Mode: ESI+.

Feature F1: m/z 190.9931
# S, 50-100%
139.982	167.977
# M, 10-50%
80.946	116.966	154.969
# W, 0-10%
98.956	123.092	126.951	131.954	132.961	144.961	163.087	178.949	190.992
Likely inorganic or metal-containing ion. Retention time: 209 s.

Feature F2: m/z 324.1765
# S, 50-100%
163.108 [C6H15N2O3+]
# M, 10-50%
102.055 [C4H8NO2+]	144.065 [C6H10NO3+]	162.076 [C6H12NO4+]	300.931
# W, 0-10%
68.050 [C4H6N+]	74.097 [C4H12N+]	84.045 [C4H6NO+]	115.039 [C5H7O3+]	145.097 [C6H13N2O2+]	187.110	205.118 [C8H17N2O4+]	302.910	318.941
Likely formula C12H25N3O7 ([M+H]+, ion C12H26N3O7+). Retention time: 206 s.
Possible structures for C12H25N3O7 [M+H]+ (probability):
  4-O-(6-Amino-6-deoxy-glucopyranosyl)-2-deoxy-streptamine, NCC1OC(OC2C(N)CC(N)C(O)C2O)C(O)C(O)C1O: 0.28
  Paromamine, NC1CC(N)C(OC2OC(CO)C(O)C(O)C2N)C(O)C1O: 0.24
  Tobramycin, fragment AB or degraded, NC1CC(N)C(OC2OC(CO)C(O)C(N)C2O)C(O)C1O: 0.03
  none of these: 0.45

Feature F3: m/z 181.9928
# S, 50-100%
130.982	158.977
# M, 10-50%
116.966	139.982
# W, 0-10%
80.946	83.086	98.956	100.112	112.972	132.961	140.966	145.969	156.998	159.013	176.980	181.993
Likely inorganic or metal-containing ion. Retention time: 206 s.

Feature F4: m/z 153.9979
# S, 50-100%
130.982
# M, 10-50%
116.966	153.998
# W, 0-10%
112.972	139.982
Likely inorganic or metal-containing ion. Retention time: 207 s.

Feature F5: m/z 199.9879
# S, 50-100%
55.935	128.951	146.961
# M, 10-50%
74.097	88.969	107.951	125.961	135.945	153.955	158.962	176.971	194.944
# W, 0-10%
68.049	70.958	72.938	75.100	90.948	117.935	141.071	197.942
Likely inorganic or metal-containing ion. Retention time: 208 s.

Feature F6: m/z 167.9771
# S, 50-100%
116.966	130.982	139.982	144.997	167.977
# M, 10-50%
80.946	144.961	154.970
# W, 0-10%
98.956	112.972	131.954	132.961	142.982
Likely inorganic or metal-containing ion. Retention time: 208 s.

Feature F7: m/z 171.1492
# S, 50-100%
72.045 [C3H6NO+]	89.071 [C3H9N2O+]	171.149 [precursor]
# M, 10-50%
83.086 [C6H11+]	148.977
# W, 0-10%
55.055 [C4H7+]	78.998	83.081	89.940	97.008	100.112 [C6H14N+]	107.951	125.961	128.952	130.967	142.146	148.019
Likely formula C9H18N2O ([M+H]+, ion C9H19N2O+). Retention time: 206 s.
Possible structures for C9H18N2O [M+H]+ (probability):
  3-Cyclohexyl-1,1-dimethylurea, CN(C)C(=O)NC1CCCCC1: 0.49
  none of these: 0.51

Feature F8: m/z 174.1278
# S, 50-100%
174.128 [precursor]
# M, 10-50%
132.081 [C9H10N+]
# W, 0-10%
118.065 [C8H8N+]	131.074	144.081 [C10H10N+]	145.089 [C10H11N+•]	146.079	148.977	151.939	158.096 [C11H12N+]	159.105 [C11H13N+•]
[M+H]+ of C12H15N, probably 2,2,4-Trimethyl-1,2-dihydroquinoline, CC1=CC(C)(C)Nc2ccccc21. Retention time: 206 s.
Possible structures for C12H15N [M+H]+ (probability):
  2,2,4-Trimethyl-1,2-dihydroquinoline, CC1=CC(C)(C)Nc2ccccc21: 0.89
  none of these: 0.11

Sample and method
MS platform: Q Exactive HF
Study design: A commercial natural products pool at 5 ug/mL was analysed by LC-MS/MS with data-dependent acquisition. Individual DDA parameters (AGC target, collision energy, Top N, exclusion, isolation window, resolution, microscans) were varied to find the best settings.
Preparation in this study: Commercial natural product pool at 5 ug/mL; Q Exactive HF LC-MS/MS in DDA mode with varied acquisition parameters.
Dose: 5 ug/mL
Method: DDA, Top 10
Material: commercial natural products pool
Project: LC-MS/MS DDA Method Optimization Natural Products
Keywords: Natural compounds, Parameters, DDA
